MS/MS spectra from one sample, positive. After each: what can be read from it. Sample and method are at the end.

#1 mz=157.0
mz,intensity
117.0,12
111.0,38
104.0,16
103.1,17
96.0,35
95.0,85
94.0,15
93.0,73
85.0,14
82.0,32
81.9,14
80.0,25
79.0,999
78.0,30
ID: The ion is C4H13O2S2+. This scan alone may not settle the call. RT = 4.3 min

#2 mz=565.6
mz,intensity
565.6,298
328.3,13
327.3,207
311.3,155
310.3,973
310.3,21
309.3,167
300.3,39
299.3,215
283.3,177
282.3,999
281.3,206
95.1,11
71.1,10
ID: Tentatively N-[2-(hexadecanoylamino)ethyl]octadecanamide, CCCCCCCCCCCCCCCCCC(=O)NCCNC(=O)CCCCCCCCCCCCCCC or a related isomer (C36H72N2O2, [M+H]+). This scan alone may not settle the call. RT = 5.7 min.
Possible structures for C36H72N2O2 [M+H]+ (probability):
- N-[2-(hexadecanoylamino)ethyl]octadecanamide, CCCCCCCCCCCCCCCCCC(=O)NCCNC(=O)CCCCCCCCCCCCCCC: 0.69
- other: 0.31

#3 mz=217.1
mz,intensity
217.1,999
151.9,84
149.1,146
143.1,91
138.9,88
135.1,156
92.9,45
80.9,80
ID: Likely inorganic or metal-containing ion. This scan alone may not settle the call. RT = 6.2 min

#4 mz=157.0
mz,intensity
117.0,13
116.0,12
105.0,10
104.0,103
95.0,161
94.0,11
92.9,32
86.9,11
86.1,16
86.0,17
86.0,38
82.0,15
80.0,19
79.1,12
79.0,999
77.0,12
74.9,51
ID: The ion is C4H13O2S2+. This scan alone may not settle the call. RT = 4.2 min

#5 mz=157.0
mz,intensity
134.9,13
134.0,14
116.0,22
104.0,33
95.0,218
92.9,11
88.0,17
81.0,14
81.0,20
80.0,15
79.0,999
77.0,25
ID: The ion is C4H13O2S2+. This scan alone may not settle the call. RT = 4.3 min

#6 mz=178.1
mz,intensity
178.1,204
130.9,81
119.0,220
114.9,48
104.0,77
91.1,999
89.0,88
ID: Ion formula probably C11H16NO+. RT = 4.4 min

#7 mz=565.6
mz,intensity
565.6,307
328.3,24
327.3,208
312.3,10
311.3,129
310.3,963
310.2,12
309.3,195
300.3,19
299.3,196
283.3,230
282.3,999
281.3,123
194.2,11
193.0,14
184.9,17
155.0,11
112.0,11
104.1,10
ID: [M+H]+ of C36H72N2O2; probably N-[2-(hexadecanoylamino)ethyl]octadecanamide, CCCCCCCCCCCCCCCCCC(=O)NCCNC(=O)CCCCCCCCCCCCCCC or a near isomer. Class: Fatty Acyls. RT = 5.6 min.
Possible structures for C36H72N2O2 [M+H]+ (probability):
- N-[2-(hexadecanoylamino)ethyl]octadecanamide, CCCCCCCCCCCCCCCCCC(=O)NCCNC(=O)CCCCCCCCCCCCCCC: 0.73
- other: 0.27

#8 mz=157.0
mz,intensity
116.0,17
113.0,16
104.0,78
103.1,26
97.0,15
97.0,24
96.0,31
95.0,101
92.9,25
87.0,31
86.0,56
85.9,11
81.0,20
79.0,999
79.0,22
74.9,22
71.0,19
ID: The ion is C4H13O2S2+. This scan alone may not settle the call. RT = 4.3 min

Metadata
Mass spectrometer: Maxis II HD Bruker q-TOF
Run type: standard
Study: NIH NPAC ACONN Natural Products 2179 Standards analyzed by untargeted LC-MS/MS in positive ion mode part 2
